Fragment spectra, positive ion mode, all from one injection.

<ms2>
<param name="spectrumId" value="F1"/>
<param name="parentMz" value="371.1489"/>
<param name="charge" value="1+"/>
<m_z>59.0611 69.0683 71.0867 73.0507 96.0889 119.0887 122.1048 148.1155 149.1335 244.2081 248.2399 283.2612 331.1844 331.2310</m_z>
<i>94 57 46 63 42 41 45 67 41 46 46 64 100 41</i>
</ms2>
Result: Small ions: 59.0611 C2H7N2+. Formula: undetermined. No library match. Observed at 6.6 min.

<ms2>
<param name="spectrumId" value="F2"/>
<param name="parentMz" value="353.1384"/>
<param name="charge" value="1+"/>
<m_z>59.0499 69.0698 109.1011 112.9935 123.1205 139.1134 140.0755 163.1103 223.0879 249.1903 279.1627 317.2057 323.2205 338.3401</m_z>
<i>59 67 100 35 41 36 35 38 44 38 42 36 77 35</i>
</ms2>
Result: Best ion formula, uncertain: C21H21O5+. Some main peaks are unassigned, so the spectrum may be mixed. Observed at 6.7 min.

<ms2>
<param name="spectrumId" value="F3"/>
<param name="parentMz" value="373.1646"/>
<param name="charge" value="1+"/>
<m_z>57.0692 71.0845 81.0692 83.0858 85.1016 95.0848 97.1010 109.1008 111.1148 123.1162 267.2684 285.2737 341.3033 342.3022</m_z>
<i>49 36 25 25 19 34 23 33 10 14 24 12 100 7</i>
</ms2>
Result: Small ions: 123.1162 C9H15+, 109.1008 C8H13+, 97.1010 C7H13+, 95.0848 C7H11+, 85.1016 C6H13+, 83.0858 C6H11+, 81.0692 C6H9+, 71.0845 C5H11+, 57.0692 C4H9+. Formula: undetermined. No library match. Observed at 6.6 min.

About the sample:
Organism or sample type: Homo sapiens
MS platform: 6520 Quadrupole Time-of-Flight LC/MS
Study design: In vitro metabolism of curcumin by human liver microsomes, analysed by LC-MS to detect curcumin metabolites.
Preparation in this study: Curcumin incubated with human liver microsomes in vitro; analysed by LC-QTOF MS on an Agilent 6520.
Sample metadata: treatment: curcumin; material: human liver microsomes; setting: in vitro incubation
Study: curcumin metabolite by human liver microsomes in vitro
MassIVE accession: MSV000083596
